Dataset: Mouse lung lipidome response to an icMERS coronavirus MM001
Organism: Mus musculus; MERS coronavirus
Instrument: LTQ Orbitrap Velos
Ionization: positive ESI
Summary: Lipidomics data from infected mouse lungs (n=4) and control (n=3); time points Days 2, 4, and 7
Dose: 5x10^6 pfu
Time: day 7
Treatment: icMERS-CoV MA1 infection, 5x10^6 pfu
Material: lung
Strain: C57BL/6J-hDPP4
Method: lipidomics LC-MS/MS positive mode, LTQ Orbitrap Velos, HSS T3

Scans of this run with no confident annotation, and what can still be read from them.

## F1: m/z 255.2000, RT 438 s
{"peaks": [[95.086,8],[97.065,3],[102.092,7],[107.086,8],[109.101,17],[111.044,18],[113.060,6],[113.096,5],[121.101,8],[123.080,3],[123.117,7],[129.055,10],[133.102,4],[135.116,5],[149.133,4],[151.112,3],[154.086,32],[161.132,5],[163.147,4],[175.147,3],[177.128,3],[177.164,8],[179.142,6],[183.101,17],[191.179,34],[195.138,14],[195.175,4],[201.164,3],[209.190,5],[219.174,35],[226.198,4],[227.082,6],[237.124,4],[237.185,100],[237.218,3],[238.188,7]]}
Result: Not annotated.

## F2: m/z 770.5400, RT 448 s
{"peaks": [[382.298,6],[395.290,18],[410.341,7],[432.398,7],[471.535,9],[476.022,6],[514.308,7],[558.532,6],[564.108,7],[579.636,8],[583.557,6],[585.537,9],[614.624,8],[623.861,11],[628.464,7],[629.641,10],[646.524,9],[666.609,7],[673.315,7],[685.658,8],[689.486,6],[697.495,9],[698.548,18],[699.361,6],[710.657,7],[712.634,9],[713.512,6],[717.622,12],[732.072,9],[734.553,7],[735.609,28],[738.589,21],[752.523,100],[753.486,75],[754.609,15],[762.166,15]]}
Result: Best ion formula, uncertain: C42H76NO11+.

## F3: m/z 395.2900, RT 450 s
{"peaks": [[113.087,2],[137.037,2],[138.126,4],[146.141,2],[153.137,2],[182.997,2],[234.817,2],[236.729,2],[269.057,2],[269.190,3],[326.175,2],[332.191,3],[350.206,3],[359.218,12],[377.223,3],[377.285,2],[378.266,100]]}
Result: Best ion formula, uncertain: C22H39N2O4+. Confidence 0.77.
Assigned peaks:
- 378.266 C22H36NO4+ (NH3 lost)

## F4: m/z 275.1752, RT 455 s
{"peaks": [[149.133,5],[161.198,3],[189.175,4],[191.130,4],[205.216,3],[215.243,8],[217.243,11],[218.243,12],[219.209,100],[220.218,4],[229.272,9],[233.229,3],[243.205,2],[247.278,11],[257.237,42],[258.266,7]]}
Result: The ion is C16H23N2O2+. This ion alone may not settle the call. Some main peaks are unassigned, so the spectrum may be mixed.

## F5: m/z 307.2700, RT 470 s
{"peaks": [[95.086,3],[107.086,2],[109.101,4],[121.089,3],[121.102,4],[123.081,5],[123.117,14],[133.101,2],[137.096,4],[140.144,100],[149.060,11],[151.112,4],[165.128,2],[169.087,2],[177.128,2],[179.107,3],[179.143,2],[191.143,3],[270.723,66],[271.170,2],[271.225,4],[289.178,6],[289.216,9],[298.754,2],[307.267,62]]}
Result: Low-mass fragments fit 140.144 C9H18N+.

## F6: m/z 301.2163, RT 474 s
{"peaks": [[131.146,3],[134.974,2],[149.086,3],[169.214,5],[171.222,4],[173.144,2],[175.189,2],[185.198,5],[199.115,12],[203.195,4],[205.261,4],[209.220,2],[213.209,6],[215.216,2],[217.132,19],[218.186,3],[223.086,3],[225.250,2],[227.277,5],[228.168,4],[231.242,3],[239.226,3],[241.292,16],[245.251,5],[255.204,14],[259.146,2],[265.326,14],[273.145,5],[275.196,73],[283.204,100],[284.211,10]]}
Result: Best ion formula, uncertain: C20H29O2+. Some main peaks are unassigned, so the spectrum may be mixed.

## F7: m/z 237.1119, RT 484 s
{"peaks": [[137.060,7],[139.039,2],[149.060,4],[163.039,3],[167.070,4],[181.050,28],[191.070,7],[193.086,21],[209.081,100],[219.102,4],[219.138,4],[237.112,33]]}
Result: Ion C13H17O4+, likely [M+H]+ of C13H16O4; structure open. Confidence 0.76.
Assigned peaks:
- 237.112 C13H17O4+ (precursor)
- 209.081 C11H13O4+ (C2H4 lost)
- 193.086 C11H13O3+ (C2H4O lost)
- 191.070 C11H11O3+ (C2H6O lost)
- 181.050 C9H9O4+ (C4H8 lost)
- 149.060 C9H9O2+ (C4H8O2 lost)
- 137.060 C8H9O2+

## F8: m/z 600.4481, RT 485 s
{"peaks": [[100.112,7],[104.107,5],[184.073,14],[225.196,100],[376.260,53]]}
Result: Low-mass fragments fit 104.107 C5H14NO+, 100.112 C6H14N+.

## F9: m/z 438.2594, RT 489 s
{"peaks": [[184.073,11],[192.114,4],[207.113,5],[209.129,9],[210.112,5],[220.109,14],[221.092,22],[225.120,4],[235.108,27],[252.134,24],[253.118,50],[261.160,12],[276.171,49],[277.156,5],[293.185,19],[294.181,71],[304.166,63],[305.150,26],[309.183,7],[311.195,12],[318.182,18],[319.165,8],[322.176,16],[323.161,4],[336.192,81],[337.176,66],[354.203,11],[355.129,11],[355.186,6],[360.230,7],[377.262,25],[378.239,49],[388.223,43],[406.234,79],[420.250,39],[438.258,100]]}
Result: Ion C22H36N3O6+, likely [M+H]+ of C22H35N3O6; structure open. Confidence 0.88.
Assigned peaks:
- 438.258 C22H36N3O6+ (precursor)
- 420.250 C22H34N3O5+ (H2O lost)
- 406.234 C21H32N3O5+ (CH4O lost)
- 388.223 C21H30N3O4+ (CH6O2 lost)
- 378.239 C20H32N3O4+ (C2H4O2 lost)
- 360.230 C20H30N3O3+ (C2H6O3 lost)
- 355.186 C17H27N2O6+ (C5H9N lost)
- 354.203 C17H28N3O5+ (C5H8O lost)
- 337.176 C17H25N2O5+
- 336.192 C17H26N3O4+
- 323.161 C16H23N2O5+
- 322.176 C16H24N3O4+
- 319.165 C17H23N2O4+
- 318.182 C17H24N3O3+
- 311.195 C16H27N2O4+
- 305.150 C16H21N2O4+
- 304.166 C16H22N3O3+
- 294.181 C15H24N3O3+
- 293.185 C16H25N2O3+
- 277.156 C15H21N2O3+
- 276.171 C15H22N3O2+
- 261.160 C15H21N2O2+
- 253.118 C12H17N2O4+
- 252.134 C12H18N3O3+
- 235.108 C12H15N2O3+
- 221.092 C11H13N2O3+
- 220.109 C11H14N3O2+
- 210.112 C11H16NO3+
- 209.129 C11H17N2O2+
- 207.113 C11H15N2O2+
- 192.114 C10H14N3O+
- 184.073 C7H10N3O3+

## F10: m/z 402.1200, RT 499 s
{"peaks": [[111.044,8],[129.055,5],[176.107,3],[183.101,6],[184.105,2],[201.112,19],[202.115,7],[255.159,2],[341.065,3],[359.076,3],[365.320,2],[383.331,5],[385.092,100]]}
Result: Ion C20H20NO8+, likely [M+NH4]+ of C20H16O8; structure open. Confidence 0.85.
Candidates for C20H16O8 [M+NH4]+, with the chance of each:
- O=C1OCCOC(=O)c2ccc(cc2)C(=O)OCCOC(=O)c2ccc1cc2 0.44
- O=C1OCCOC(=O)c2cccc(c2)C(=O)OCCOC(=O)c2cccc1c2 0.16
- none of these 0.40
Assigned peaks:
- 385.092 C20H17O8+ (NH3 lost)
- 183.101 C10H15O3+
- 129.055 C6H9O3+
- 111.044 C6H7O2+

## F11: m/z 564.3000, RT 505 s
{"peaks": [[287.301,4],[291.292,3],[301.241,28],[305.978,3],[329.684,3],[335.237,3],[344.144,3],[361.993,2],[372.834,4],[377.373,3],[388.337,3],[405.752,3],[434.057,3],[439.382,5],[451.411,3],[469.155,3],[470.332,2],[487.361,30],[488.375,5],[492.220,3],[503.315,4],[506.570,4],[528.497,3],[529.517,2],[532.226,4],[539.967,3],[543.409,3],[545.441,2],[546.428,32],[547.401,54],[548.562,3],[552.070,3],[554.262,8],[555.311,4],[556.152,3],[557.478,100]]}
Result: The ion is C26H46NO12+. This scan alone may not settle the call. Some main peaks are unassigned, so the spectrum may be mixed.

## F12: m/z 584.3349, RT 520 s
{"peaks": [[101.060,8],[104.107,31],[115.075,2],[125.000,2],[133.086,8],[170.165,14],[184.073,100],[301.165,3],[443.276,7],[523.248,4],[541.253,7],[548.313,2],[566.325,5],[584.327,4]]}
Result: Ion C30H51NO8P+, likely [M+H]+ of C30H50NO8P; structure open. Class: Glycerophospholipids. Confidence 0.86.
Assigned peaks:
- 566.325 C30H49NO7P+ (H2O lost)
- 184.073 C5H15NO4P+
- 104.107 C5H14NO+
- 101.060 C5H9O2+

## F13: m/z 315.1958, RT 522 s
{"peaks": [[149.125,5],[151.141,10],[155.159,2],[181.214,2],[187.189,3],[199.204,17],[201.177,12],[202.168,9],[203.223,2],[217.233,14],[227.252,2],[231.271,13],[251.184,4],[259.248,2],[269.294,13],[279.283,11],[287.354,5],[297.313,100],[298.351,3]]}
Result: The ion is C20H27O3+. This scan alone may not settle the call. Some main peaks are unassigned, so the spectrum may be mixed.

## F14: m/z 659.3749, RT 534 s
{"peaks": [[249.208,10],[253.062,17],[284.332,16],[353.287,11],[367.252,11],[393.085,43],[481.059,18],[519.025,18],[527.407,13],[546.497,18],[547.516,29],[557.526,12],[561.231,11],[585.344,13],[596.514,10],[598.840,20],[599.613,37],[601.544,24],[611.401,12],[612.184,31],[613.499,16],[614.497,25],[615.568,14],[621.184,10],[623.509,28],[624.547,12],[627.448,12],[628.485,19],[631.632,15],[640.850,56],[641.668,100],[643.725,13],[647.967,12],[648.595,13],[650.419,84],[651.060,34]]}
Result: The ion is C32H55N2O12+. This ion alone may not settle the call. Some main peaks are unassigned, so the spectrum may be mixed.

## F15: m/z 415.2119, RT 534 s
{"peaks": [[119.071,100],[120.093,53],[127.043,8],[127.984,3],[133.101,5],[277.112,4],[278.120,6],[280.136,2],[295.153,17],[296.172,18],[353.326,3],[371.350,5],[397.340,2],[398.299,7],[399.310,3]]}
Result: Low-mass fragments fit 133.101 C10H13+, 119.071 C5H11O3+.

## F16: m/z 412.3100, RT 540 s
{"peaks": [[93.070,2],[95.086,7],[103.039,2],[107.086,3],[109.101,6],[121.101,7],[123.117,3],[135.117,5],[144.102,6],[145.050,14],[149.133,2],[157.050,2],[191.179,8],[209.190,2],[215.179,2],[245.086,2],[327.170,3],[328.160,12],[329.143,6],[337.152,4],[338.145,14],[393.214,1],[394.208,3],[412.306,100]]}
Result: Low-mass fragments fit 149.133 C11H17+, 135.117 C10H15+, 123.117 C9H15+, 121.101 C9H13+, 109.101 C8H13+, 107.086 C8H11+, 103.039 C4H7O3+, 95.086 C7H11+, 93.070 C7H9+.
